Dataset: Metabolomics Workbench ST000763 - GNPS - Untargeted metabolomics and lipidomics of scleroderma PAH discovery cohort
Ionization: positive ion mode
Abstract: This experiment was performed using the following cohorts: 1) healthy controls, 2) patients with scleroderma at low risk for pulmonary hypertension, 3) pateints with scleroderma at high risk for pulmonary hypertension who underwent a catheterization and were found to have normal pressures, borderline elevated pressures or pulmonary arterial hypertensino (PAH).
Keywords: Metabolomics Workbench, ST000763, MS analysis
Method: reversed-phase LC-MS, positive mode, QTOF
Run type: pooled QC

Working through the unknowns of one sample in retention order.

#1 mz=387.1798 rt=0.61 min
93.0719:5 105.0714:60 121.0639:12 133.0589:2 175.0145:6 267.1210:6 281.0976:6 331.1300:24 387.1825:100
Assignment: The ion is C22H27O6+. A better scan would help confirm this.

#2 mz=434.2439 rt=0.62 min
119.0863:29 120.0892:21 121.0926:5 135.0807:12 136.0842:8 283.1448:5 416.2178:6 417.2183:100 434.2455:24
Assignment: Tentative composition C26H32N3O3+. A better scan would help confirm this.
Annotated peaks: m/z 119.0863 C9H11+; m/z 135.0807 C9H11O+; m/z 283.1448 C17H19N2O2+ loss of C9H13NO; m/z 417.2183 C26H29N2O3+ loss of NH3; m/z 434.2455 C26H32N3O3+ precursor

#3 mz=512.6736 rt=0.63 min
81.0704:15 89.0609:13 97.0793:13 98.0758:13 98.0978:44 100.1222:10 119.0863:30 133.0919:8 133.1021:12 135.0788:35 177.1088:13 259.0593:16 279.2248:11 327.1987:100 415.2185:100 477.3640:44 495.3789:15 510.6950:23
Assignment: Low-mass fragments fit 133.1021 C10H13+, 119.0863 C9H11+, 81.0704 C6H9+.

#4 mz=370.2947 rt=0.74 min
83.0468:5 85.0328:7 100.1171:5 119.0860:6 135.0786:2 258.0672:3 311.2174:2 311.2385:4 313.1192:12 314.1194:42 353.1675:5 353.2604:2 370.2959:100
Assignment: The ion is C21H40NO4+. A better scan would help confirm this.

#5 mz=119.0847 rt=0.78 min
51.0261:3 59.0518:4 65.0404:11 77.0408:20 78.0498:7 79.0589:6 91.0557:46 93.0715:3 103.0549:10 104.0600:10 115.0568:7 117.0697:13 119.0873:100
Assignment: Low-mass fragments fit 117.0697 C9H9+, 103.0549 C8H7+.

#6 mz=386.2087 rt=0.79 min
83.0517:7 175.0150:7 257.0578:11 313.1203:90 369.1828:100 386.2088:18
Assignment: Tentative composition C19H33NO5P+.
Annotated peaks: m/z 175.0150 C6H8O4P+; m/z 257.0578 C11H14O5P+ loss of C8H19N; m/z 313.1203 C15H22O5P+ loss of C4H11N; m/z 369.1828 C19H30O5P+ loss of NH3; m/z 386.2088 C19H33NO5P+ precursor

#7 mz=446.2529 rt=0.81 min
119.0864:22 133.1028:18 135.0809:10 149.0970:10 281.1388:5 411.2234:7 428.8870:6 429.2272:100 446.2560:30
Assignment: Tentative composition C25H36NO6+. Another ion of the same compound would help confirm this.
Annotated peaks: m/z 119.0864 C9H11+; m/z 135.0809 C9H11O+; m/z 149.0970 C10H13O+; m/z 281.1388 C15H21O5+ loss of C10H15NO; m/z 429.2272 C25H33O6+ loss of NH3; m/z 446.2560 C25H36NO6+ precursor

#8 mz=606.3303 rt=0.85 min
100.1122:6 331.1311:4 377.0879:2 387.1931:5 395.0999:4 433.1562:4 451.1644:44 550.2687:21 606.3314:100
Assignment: Precursor loses C4H8 to 550.2687. Low-mass fragments fit 100.1122 C6H14N+.

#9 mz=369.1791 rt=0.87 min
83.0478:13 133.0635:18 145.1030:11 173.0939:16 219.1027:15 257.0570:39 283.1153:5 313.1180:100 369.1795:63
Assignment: Tentative composition C21H25N2O4+. A better scan would help confirm this.
Annotated peaks: m/z 219.1027 C13H15O3+ loss of C8H10N2O; m/z 257.0570 C13H9N2O4+ loss of C8H16; m/z 313.1180 C17H17N2O4+ loss of C4H8; m/z 369.1795 C21H25N2O4+ precursor

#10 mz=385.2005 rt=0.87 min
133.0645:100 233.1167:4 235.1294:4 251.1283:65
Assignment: C23H29O5+; most likely C23H28O5 as [M+H]+. No structure assigned.
Annotated peaks: m/z 133.0645 C9H9O+; m/z 233.1167 C14H17O3+ loss of C9H12O2; m/z 251.1283 C14H19O4+ loss of C9H10O

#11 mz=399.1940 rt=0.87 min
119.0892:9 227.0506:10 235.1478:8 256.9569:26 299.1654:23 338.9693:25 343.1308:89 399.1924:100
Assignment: Precursor loses C4H8 to 343.1308. Ranked ion formulas (unconfirmed): C19H31N2O5S+ 0.10.

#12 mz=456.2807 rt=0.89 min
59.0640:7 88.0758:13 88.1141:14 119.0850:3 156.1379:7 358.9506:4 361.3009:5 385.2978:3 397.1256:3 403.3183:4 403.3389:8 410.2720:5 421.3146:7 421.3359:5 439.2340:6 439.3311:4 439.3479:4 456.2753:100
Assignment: Low-mass fragments fit 119.0850 C9H11+, 88.0758 C4H10NO+.

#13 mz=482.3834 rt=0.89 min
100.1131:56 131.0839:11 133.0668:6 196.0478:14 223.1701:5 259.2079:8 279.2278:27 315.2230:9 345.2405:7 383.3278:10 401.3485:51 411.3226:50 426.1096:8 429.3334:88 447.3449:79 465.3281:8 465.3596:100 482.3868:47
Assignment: Tentative composition C28H52NO5+. Another ion of the same compound would help confirm this.

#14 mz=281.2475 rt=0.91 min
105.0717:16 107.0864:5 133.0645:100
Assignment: The ion is C18H33O2+. A better scan would help confirm this.

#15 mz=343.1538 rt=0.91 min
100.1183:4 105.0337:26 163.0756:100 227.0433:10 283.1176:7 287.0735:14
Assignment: [M+H]+ of C20H22O5; best candidate, uncertain: Di(propylene glycol) dibenzoate, CC(COCC(C)OC(=O)c1ccccc1)OC(=O)c1ccccc1. Likely class: Benzene and substituted derivatives.
Chance of each structure for C20H22O5 [M+H]+: Di(propylene glycol) dibenzoate, CC(COCC(C)OC(=O)c1ccccc1)OC(=O)c1ccccc1 61%; 3-(3-benzoyloxypropoxy)propyl benzoate, O=C(OCCCOCCCOC(=O)c1ccccc1)c1ccccc1 13%; 2-(2-benzoyloxypropoxy)propyl benzoate, CC(COC(=O)c1ccccc1)OCC(C)OC(=O)c1ccccc1 10%; 2-(1-benzoyloxypropan-2-yloxy)propyl benzoate, CC(COC(=O)c1ccccc1)OC(C)COC(=O)c1ccccc1 6%; 1-(1-benzoyloxypropoxy)propyl benzoate, CCC(OC(=O)c1ccccc1)OC(CC)OC(=O)c1ccccc1 4%; other 6%
Annotated peaks: m/z 105.0337 C7H5O+; m/z 163.0756 C10H11O2+ loss of C10H12O3

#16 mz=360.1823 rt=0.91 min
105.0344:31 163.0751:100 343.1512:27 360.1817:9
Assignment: Tentatively Di(propylene glycol) dibenzoate, CC(COCC(C)OC(=O)c1ccccc1)OC(=O)c1ccccc1 or a related isomer (C20H22O5, [M+NH4]+).
Chance of each structure for C20H22O5 [M+NH4]+: Di(propylene glycol) dibenzoate, CC(COCC(C)OC(=O)c1ccccc1)OC(=O)c1ccccc1 40%; 3-(3-benzoyloxypropoxy)propyl benzoate, O=C(OCCCOCCCOC(=O)c1ccccc1)c1ccccc1 8%; 2-(2-benzoyloxypropoxy)propyl benzoate, CC(COC(=O)c1ccccc1)OCC(C)OC(=O)c1ccccc1 4%; 2-(1-benzoyloxypropan-2-yloxy)propyl benzoate, CC(COC(=O)c1ccccc1)OC(C)COC(=O)c1ccccc1 3%; other 45%
Annotated peaks: m/z 105.0344 C7H5O+; m/z 163.0751 C10H11O2+ loss of C10H15NO3; m/z 360.1817 C20H26NO5+ precursor

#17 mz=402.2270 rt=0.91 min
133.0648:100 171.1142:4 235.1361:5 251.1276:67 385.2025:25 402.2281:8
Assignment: Tentative composition C23H32NO5+.
Annotated peaks: m/z 133.0648 C9H9O+; m/z 251.1276 C14H19O4+ loss of C9H13NO; m/z 385.2025 C23H29O5+ loss of NH3; m/z 402.2281 C23H32NO5+ precursor

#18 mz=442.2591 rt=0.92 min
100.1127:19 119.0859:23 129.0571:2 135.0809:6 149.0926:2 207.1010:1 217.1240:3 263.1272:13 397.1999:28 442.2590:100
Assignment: Tentative composition C26H36NO5+.
Annotated peaks: m/z 100.1127 C6H14N+; m/z 119.0859 C9H11+; m/z 135.0809 C9H11O+; m/z 207.1010 C12H15O3+; m/z 263.1272 C15H19O4+ loss of C11H17NO; m/z 397.1999 C24H29O5+ loss of C2H7N; m/z 442.2590 C26H36NO5+ precursor

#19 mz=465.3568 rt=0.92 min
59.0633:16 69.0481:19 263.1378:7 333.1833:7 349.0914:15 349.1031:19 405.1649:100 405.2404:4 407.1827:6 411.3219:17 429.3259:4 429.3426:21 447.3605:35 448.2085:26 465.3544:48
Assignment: Tentative composition C28H49O5+. A better scan would help confirm this.

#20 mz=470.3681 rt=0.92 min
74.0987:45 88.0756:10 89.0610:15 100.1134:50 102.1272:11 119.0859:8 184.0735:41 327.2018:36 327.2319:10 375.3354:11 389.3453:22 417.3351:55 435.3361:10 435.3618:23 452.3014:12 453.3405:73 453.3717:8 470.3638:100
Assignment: Precursor loses NH3 to 453.3405. Low-mass fragments fit 119.0859 C9H11+, 102.1272 C6H16N+, 88.0756 C4H10NO+.

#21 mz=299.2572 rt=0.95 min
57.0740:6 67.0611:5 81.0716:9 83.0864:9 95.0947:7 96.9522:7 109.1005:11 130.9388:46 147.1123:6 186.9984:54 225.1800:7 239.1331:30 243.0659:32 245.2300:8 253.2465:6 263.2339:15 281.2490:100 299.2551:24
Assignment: The ion is C18H35O3+. A better scan would help confirm this.

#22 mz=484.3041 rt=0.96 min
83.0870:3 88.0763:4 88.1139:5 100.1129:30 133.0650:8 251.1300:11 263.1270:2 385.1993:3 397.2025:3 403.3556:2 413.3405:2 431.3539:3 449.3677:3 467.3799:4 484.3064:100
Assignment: Low-mass fragments fit 100.1129 C6H14N+, 88.0763 C4H10NO+. Ranked ion formulas (unconfirmed): C29H42NO5+ 0.19.

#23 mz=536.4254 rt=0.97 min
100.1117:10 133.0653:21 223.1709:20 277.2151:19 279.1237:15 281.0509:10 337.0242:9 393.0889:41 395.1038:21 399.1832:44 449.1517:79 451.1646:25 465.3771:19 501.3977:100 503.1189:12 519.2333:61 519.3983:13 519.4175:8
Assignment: Precursor loses NH3 to 519.3983. Low-mass fragments fit 100.1117 C6H14N+.

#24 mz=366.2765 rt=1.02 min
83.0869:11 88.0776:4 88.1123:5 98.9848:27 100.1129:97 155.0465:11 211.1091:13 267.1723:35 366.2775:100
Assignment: Tentative composition C18H41NO4P+. Likely class: Organic phosphoric acids and derivatives.
Annotated peaks: m/z 88.1123 C5H14N+; m/z 98.9848 H4O4P+; m/z 100.1129 C6H14N+; m/z 155.0465 C4H12O4P+; m/z 211.1091 C8H20O4P+ loss of C10H21N; m/z 267.1723 C12H28O4P+ loss of C6H13N; m/z 366.2775 C18H41NO4P+ precursor

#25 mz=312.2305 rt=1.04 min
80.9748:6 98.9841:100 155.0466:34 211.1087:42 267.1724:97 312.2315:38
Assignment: C14H35NO4P+; most likely C14H31O4P as [M+NH4]+. No structure assigned. Likely class: Organic phosphoric acids and derivatives.
Chance of each structure for C14H31O4P [M+NH4]+: dibutyl hexyl phosphate, CCCCCCOP(=O)(OCCCC)OCCCC 11%; butyl ethyl octyl phosphate, CCCCCCCCOP(=O)(OCC)OCCCC 4%; other 85%
Annotated peaks: m/z 98.9841 H4O4P+; m/z 155.0466 C4H12O4P+ loss of C10H23N; m/z 211.1087 C8H20O4P+ loss of C6H15N; m/z 267.1724 C12H28O4P+ loss of C2H7N; m/z 312.2315 C14H35NO4P+ precursor
